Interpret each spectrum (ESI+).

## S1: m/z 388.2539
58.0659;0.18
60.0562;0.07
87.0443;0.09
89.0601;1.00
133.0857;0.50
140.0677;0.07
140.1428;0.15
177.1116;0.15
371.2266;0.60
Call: [M+NH4]+ of C16H34O9, probably Octaethylene glycol, OCCOCCOCCOCCOCCOCCOCCOCCO. Likely class: Organooxygen compounds. (p = 0.88). tR 1.7 min.
Peak assignments: 177.1116 C8H17O4+ (*CCOCCOCCOCCO) | 133.0857 C6H13O3+ (*CCOCCOCCO) | 89.0601 C4H9O2+ (*CCOCCO) | 87.0443 C4H7O2+
Chance of each structure for C16H34O9 [M+NH4]+: Octaethylene glycol, OCCOCCOCCOCCOCCOCCOCCOCCO 88% | something else 12%

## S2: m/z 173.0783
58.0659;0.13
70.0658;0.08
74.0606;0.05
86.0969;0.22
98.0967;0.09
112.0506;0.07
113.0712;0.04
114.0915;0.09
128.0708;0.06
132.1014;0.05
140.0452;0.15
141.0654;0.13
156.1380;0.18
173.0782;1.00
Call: Low-mass fragments fit 128.0708 C6H10NO2+, 113.0712 C5H9N2O+, 112.0506 C4H6N3O+. tR 1.7 min.

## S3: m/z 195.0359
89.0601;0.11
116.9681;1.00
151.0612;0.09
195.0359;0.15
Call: Likely inorganic or metal-containing ion. (p = 0.80). tR 1.7 min.

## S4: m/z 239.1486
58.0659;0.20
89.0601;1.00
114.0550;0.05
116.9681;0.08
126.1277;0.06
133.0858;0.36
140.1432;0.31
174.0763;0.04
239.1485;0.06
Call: Tentatively pentaethylene glycol, OCCOCCOCCOCCOCCO (C10H22O6, [M+H]+). (p = 0.61). tR 1.7 min.
Peak assignments: 239.1485 C10H23O6+ (precursor) | 133.0858 C6H13O3+ (C4H10O3 lost) | 89.0601 C4H9O2+ (C6H14O4 lost)
Chance of each structure for C10H22O6 [M+H]+: pentaethylene glycol, OCCOCCOCCOCCOCCO 61% | something else 39%

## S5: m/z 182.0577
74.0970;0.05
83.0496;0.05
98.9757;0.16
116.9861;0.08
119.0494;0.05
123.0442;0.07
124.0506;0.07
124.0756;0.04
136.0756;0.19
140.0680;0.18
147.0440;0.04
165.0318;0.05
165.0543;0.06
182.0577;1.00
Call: Best ion formula, uncertain: C10H9NNaO+. Another ion of the same compound would help confirm this. tR 1.7 min.

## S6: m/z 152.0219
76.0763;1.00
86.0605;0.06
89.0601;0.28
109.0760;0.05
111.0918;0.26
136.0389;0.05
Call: Best ion formula, uncertain: C4H7KN3O+. Another ion of the same compound would help confirm this. Some main peaks are unassigned, so the spectrum may be mixed. tR 1.8 min.

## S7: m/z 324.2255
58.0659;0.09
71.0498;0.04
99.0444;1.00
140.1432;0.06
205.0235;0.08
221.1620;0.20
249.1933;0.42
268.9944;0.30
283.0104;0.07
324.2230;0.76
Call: Losses from the precursor: C2H5NO2 to 249.1933. Low-mass fragments fit 140.1432 C9H18N+, 99.0444 C5H7O2+. tR 1.8 min.

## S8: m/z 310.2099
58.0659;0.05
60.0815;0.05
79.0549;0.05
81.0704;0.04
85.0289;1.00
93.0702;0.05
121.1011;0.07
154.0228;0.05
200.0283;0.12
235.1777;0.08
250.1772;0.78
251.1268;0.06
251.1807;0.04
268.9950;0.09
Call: Low-mass fragments fit 85.0289 C4H5O2+. Possible markers: 85.0289 (the acylcarnitine marker). tR 1.8 min.

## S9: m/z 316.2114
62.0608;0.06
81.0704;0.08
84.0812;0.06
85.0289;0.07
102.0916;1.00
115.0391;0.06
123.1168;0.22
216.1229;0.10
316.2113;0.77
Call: C16H30NO5+; most likely C16H29NO5 as [M+H]+. No structure assigned. Likely class: Fatty Acyls. (p = 0.88). tR 1.8 min.
Peak assignments: 316.2113 C16H30NO5+ (precursor) | 216.1229 C10H18NO4+ (C6H12O lost) | 123.1168 C9H15+ (C7H15NO5 lost) | 115.0391 C5H7O3+ | 102.0916 C5H12NO+ | 85.0289 C4H5O2+ | 84.0812 C5H10N+ | 81.0704 C6H9+ | 62.0608 C2H8NO+
Chance of each structure for C16H29NO5 [M+H]+: COC(=O)CCC(=O)OCCN1C(C)(C)CC(O)CC1(C)C 11% | CC1(C)CC(OC(=O)CCCC(=O)O)CC(C)(C)N1CCO (in silico) 3% | COC(=O)CCC(=O)OC1CC(C)(C)N(CCO)C(C)(C)C1 (in silico) 3% | something else 83%

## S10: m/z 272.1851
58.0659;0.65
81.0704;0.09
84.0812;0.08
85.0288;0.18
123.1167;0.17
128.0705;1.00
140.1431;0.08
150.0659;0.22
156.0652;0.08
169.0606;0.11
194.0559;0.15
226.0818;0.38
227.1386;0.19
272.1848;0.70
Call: C14H26NO4+; most likely C14H25NO4 as [M+H]+. No structure assigned. Likely class: Fatty Acyls. (p = 0.83). tR 1.8 min.
Peak assignments: 272.1848 C14H26NO4+ (precursor) | 156.0652 C7H10NO3+ (C7H16O lost) | 140.1431 C9H18N+ (C5H8O4 lost) | 128.0705 C6H10NO2+ (C8H16O2 lost) | 123.1167 C9H15+ (C5H11NO4 lost) | 85.0288 C4H5O2+ (C10H21NO2 lost) | 84.0812 C5H10N+ (C9H16O4 lost) | 81.0704 C6H9+ (C8H17NO4 lost) | 58.0659 C3H8N+
Chance of each structure for C14H25NO4 [M+H]+: CC1(C)CC(OC(=O)CCCC(=O)O)CC(C)(C)N1 44% | COC(=O)CCC(=O)OC1CC(C)(C)NC(C)(C)C1 16% | CC(CC(=O)OC1CC(C)(C)NC(C)(C)C1)C(=O)O 6% | something else 34%

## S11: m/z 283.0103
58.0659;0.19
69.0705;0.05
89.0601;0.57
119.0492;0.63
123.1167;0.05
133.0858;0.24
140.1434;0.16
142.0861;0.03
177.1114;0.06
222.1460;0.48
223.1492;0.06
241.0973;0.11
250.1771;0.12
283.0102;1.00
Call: Low-mass fragments fit 89.0601 C4H9O2+, 69.0705 C5H9+. Possible markers: 89.0601 (polyethylene glycol unit). tR 1.8 min.

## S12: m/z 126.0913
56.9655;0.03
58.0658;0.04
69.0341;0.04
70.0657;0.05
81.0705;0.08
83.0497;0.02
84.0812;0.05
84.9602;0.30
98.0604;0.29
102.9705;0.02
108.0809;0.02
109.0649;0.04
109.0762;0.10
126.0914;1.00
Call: The ion is C7H12NO+. Possibly formed in the source. (p = 0.94). tR 1.8 min.
Peak assignments: 126.0914 C7H12NO+ (precursor) | 109.0649 C7H9O+ (NH3 lost) | 108.0809 C7H10N+ (H2O lost) | 98.0604 C5H8NO+ (C2H4 lost) | 84.0812 C5H10N+ (C2H2O lost) | 83.0497 C5H7O+ (C2H5N lost) | 81.0705 C6H9+ (CH3NO lost) | 70.0657 C4H8N+ (C3H4O lost) | 69.0341 C4H5O+ (C3H7N lost) | 58.0658 C3H8N+ (C4H4O lost)

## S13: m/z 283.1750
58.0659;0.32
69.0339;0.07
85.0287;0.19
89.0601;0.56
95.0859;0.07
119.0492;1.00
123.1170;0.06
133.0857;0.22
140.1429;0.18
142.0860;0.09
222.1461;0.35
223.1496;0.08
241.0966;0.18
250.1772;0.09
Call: Tentatively Hexaethylene glycol, OCCOCCOCCOCCOCCOCCO (C12H26O7, [M+H]+). Likely class: Organooxygen compounds. (p = 0.56). tR 1.8 min.
Peak assignments: 133.0857 C6H13O3+ (C6H14O4 lost) | 123.1170 C9H15+ (C3H12O7 lost) | 119.0492 C8H7O+ (C4H20O6 lost) | 95.0859 C7H11+ (C5H16O7 lost) | 89.0601 C4H9O2+ (C8H18O5 lost) | 85.0287 C4H5O2+ (C8H22O5 lost) | 69.0339 C4H5O+
Chance of each structure for C12H26O7 [M+H]+: Hexaethylene glycol, OCCOCCOCCOCCOCCOCCO 56% | COCC(OC)OCCOCCOC(COC)OC 3% | something else 41%

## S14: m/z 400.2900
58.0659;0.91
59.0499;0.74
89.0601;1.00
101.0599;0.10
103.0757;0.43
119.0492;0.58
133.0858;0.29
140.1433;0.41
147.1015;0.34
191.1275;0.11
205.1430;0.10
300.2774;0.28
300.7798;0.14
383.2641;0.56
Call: Best ion formula, uncertain: C18H42NO8+. Likely class: Organooxygen compounds. (p = 0.81). tR 1.8 min.
Peak assignments: 383.2641 C18H39O8+ (NH3 lost) | 205.1430 C10H21O4+ (C8H21NO4 lost) | 191.1275 C9H19O4+ | 147.1015 C7H15O3+ | 133.0858 C6H13O3+ | 119.0492 C8H7O+ | 103.0757 C5H11O2+ | 101.0599 C5H9O2+ | 89.0601 C4H9O2+ | 59.0499 C3H7O+

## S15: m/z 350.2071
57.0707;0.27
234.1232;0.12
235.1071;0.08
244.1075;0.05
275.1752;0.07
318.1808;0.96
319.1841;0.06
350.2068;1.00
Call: C18H28N3O4+; most likely C18H27N3O4 as [M+H]+. No structure assigned. tR 1.8 min.

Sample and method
Species: Homo sapiens
MS platform: Q-Exactive MS
Study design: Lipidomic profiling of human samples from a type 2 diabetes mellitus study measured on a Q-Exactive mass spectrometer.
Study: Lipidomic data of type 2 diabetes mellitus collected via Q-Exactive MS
Keywords: metabolomics
